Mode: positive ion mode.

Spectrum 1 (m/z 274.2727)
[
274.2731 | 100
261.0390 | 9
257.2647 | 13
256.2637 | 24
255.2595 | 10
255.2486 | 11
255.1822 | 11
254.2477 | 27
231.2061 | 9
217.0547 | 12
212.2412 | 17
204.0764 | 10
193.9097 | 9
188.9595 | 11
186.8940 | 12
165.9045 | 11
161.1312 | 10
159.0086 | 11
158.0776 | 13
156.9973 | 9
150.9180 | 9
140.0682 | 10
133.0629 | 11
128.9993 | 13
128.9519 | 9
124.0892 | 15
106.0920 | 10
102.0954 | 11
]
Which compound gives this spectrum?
Ion formula probably C16H36NO2+. This scan alone may not settle the call. Much of the strong signal is not assigned to this ion. tR 18.0 min.

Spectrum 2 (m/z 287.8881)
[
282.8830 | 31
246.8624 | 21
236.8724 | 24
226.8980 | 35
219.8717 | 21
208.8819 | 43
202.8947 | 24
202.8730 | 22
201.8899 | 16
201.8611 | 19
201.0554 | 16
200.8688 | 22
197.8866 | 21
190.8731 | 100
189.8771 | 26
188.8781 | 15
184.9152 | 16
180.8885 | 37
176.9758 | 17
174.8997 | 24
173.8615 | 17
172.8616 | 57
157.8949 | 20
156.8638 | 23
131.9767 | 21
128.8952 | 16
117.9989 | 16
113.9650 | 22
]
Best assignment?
Mass differences fit C3H2O3 to 201.8899. tR 4.1 min.

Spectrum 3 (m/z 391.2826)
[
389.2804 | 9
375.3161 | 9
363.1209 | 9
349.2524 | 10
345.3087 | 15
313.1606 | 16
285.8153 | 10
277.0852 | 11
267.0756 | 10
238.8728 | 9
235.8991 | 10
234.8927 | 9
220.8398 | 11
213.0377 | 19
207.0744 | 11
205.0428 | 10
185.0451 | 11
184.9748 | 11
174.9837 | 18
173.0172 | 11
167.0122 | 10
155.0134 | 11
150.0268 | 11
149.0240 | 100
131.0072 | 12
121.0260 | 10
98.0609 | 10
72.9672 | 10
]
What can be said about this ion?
The ion is C24H39O4+. This scan alone may not settle the call. Much of the strong signal is not assigned to this ion. tR 15.1 min.

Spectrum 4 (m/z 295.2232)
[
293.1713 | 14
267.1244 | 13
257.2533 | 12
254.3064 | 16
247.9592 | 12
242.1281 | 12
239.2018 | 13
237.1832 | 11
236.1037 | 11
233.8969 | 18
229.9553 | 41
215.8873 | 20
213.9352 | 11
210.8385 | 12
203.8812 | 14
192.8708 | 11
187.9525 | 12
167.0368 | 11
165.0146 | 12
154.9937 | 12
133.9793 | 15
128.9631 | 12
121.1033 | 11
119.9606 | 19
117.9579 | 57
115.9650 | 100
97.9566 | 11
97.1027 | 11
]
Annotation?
By mass alone: 97.1027 C7H13+. tR 18.4 min.

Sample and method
Sample origin: Homo sapiens
MS platform: maXis
Study design: MS/MS data were collected from human stool samples in a time course study.
Material: stool
Method: maXis instrument, MS/MS
Data set: Human Stool Study from Human Stool
Tags: Human, Time Course, Stool
